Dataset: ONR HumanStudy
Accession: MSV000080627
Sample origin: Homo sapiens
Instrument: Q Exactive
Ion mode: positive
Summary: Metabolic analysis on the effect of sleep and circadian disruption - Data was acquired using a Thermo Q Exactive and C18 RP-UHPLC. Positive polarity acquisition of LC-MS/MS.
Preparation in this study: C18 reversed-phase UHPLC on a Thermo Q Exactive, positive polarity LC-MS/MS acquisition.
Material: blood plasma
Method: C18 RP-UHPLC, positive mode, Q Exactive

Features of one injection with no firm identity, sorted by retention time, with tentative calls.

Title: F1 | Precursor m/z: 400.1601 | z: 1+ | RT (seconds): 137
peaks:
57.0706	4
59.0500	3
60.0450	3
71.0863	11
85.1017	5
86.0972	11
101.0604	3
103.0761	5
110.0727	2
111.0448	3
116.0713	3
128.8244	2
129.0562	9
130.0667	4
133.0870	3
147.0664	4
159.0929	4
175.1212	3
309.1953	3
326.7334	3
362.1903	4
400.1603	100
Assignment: Low-mass fragments fit 116.0713 C5H10NO2+, 111.0448 C6H7O2+, 103.0761 C5H11O2+, 101.0604 C5H9O2+, 86.0972 C5H12N+, 85.1017 C6H13+, 71.0863 C5H11+, 60.0450 C2H6NO+, 59.0500 C3H7O+, 57.0706 C4H9+. No formula scored well. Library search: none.

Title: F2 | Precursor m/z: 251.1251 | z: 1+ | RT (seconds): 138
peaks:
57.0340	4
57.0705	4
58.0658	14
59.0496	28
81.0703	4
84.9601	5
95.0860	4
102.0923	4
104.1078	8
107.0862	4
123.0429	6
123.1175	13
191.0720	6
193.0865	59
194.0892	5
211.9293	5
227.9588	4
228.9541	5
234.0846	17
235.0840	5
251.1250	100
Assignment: Tentative composition C12H20NaO4+.

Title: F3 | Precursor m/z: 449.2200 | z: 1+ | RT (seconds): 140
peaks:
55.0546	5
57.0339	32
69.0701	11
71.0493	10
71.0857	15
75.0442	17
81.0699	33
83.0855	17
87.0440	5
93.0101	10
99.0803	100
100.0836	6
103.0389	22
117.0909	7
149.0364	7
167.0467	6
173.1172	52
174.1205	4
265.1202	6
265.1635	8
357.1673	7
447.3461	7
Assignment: Low-mass fragments fit 103.0389 C4H7O3+, 87.0440 C4H7O2+, 83.0855 C6H11+, 81.0699 C6H9+, 75.0442 C3H7O2+, 71.0857 C5H11+, 71.0493 C4H7O+, 69.0701 C5H9+, 57.0339 C3H5O+. No formula scored well. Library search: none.

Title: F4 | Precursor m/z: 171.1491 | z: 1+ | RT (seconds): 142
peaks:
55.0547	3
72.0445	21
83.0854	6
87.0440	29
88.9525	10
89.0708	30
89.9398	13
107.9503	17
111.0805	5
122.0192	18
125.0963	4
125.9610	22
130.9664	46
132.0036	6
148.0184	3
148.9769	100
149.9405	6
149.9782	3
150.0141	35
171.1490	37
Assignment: Tentative composition C9H19N2O+. A better scan would help confirm this. Some main peaks are unassigned, so the spectrum may be mixed.

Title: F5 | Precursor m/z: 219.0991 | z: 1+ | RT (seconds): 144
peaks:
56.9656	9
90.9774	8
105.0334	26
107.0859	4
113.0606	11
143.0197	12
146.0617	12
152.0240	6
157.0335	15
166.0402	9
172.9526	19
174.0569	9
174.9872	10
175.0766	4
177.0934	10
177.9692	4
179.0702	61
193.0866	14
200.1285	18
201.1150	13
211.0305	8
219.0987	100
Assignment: Ion formula C11H16NaO3+; adduct and structure open. This ion alone may not settle the call.

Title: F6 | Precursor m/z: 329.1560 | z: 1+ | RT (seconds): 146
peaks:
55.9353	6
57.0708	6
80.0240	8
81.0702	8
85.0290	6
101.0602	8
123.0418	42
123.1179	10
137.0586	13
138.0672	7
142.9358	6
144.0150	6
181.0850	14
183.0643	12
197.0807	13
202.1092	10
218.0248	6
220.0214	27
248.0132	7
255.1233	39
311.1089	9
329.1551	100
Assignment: Low-mass fragments fit 101.0602 C5H9O2+, 85.0290 C4H5O2+, 81.0702 C6H9+, 80.0240 C3H2N3+, 57.0708 C4H9+. No formula scored well. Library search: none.

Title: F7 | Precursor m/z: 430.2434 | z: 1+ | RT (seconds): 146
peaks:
81.0699	8 = C6H9+
84.0807	7 = C5H10N+ tetrahydropyridinium (piperidine type)
99.0439	5 = C5H7O2+
102.0913	8 = C5H12NO+
115.0389	11 = C5H7O3+ (piece *C(=O)CCC(=O)OC)
123.1168	27 = C9H15+
159.0650	26 = C7H11O4+ (piece *CCOC(=O)CCC(=O)OC)
176.0918	4 = C7H14NO4+
216.1228	100 = C10H18NO4+
217.1263	13
242.1382	4
430.2432	27 = precursor
Assignment: Likely COC(=O)CCC(=O)OCCN1C(C)(C)CC(OC(=O)CCC(=O)OC)CC1(C)C (C21H35NO8, [M+H]+). Likely class: Carboxylic acids and derivatives. (p = 0.78).
Possible structures for C21H35NO8 [M+H]+ (probability): 78% COC(=O)CCC(=O)OCCN1C(C)(C)CC(OC(=O)CCC(=O)OC)CC1(C)C; 22% something else

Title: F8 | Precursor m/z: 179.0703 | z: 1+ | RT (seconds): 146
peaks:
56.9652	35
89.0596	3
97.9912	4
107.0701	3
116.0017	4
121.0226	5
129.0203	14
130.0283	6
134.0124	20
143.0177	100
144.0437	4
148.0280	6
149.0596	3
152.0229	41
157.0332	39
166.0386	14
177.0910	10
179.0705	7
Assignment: Tentative composition C10H11O3+. Possibly formed in the source. Some main peaks are unassigned, so the spectrum may be mixed.
